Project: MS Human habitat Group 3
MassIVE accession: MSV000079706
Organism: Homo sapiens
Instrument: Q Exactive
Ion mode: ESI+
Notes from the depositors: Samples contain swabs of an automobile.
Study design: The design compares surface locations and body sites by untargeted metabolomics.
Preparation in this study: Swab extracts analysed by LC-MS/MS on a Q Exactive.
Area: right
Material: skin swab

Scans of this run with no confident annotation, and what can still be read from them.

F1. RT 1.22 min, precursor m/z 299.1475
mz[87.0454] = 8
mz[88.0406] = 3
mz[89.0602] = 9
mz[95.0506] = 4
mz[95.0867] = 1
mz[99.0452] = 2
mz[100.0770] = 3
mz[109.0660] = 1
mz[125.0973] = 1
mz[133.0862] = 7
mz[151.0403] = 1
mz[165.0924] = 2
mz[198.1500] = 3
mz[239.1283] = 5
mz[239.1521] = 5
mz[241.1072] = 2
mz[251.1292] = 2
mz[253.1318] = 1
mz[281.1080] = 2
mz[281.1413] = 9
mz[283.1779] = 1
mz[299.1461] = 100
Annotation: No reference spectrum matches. No confident formula. Fragments with one fitting formula: 89.0602 C4H9O2+.

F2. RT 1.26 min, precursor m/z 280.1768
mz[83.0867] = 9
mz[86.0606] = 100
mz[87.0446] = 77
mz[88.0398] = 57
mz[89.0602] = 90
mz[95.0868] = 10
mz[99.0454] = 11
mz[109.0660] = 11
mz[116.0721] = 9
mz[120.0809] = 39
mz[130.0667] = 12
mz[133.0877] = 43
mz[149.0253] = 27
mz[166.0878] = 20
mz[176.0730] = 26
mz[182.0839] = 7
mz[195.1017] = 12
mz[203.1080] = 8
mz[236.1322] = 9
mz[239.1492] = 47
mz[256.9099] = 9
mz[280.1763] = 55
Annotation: Tentative composition C12H26NO6+. (p = 0.72).
Annotated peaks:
83.0867: C6H11+
86.0606: C4H8NO+
87.0446: C4H7O2+
88.0398: C3H6NO2+
89.0602: C4H9O2+
120.0809: C8H10N+
195.1017: C11H15O3+
239.1492: C10H23O6+
280.1763: precursor

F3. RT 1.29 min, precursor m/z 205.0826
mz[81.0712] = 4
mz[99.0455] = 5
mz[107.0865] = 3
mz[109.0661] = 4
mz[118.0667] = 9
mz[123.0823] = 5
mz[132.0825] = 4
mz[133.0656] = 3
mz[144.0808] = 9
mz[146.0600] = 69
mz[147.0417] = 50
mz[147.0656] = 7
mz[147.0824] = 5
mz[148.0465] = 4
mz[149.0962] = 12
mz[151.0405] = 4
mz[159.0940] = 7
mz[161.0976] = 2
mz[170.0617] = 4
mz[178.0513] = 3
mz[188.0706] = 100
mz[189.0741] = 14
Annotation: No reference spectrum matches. No confident formula. Fragments with one fitting formula: 149.0962 C10H13O+.

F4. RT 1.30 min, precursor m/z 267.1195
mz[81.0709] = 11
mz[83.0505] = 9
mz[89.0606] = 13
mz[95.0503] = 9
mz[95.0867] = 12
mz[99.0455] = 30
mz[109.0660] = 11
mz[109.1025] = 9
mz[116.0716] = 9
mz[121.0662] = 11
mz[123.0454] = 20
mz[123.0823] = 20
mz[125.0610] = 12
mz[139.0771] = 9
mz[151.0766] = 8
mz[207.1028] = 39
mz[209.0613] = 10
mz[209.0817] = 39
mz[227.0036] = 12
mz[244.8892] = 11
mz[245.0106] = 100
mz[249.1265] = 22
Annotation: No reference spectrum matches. No confident formula. Fragments with one fitting formula: 89.0606 C4H9O2+.

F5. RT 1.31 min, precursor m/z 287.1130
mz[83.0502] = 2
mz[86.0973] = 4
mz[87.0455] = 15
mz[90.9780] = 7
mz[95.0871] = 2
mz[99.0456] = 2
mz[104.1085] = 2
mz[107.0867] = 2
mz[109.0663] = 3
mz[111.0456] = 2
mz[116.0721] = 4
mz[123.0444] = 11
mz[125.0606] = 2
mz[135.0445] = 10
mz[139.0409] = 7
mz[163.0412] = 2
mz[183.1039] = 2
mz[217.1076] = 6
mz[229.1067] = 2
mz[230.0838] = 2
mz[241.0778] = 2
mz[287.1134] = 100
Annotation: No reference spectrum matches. No confident formula. Mass differences fit C6H10O5 to 125.0606. Fragments with one fitting formula: 125.0606 C7H9O2+, 123.0444 C7H7O2+, 86.0973 C5H12N+.

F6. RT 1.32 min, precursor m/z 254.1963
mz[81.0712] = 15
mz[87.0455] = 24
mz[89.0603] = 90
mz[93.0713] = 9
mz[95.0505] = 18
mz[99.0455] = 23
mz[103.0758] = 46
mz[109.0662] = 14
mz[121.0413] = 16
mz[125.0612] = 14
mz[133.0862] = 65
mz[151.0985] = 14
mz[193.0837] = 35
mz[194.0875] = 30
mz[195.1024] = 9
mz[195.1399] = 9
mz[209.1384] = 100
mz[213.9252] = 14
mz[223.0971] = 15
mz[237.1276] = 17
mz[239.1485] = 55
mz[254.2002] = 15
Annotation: C11H28NO5+; most likely C11H24O5 as [M+NH4]+. No structure assigned.

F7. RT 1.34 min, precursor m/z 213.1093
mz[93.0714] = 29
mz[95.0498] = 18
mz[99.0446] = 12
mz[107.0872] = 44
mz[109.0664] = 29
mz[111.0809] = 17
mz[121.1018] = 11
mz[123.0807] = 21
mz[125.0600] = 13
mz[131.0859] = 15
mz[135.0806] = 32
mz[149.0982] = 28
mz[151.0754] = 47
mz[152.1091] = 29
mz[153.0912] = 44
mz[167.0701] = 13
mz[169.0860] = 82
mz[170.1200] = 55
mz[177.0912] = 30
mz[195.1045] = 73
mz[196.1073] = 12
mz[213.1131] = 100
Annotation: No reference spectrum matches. No confident formula.

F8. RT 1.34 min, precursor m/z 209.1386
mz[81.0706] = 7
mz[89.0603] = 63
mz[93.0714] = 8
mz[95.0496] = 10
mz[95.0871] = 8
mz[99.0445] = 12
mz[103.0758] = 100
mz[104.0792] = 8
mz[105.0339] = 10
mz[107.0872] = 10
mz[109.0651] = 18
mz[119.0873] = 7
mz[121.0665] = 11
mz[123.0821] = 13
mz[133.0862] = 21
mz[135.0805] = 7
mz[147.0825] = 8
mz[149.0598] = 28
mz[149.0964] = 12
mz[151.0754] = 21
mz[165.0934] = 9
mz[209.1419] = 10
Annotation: Tentatively COCCOCCOCCOCCO (C9H20O5, [M+H]+). (p = 0.55).
Chance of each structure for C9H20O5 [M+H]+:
COCCOCCOCCOCCO, p=0.55
something else, p=0.45
Annotated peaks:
81.0706: C6H9+
89.0603: C4H9O2+
95.0496: C6H7O+
99.0445: C5H7O2+
103.0758: C5H11O2+
109.0651: C7H9O+
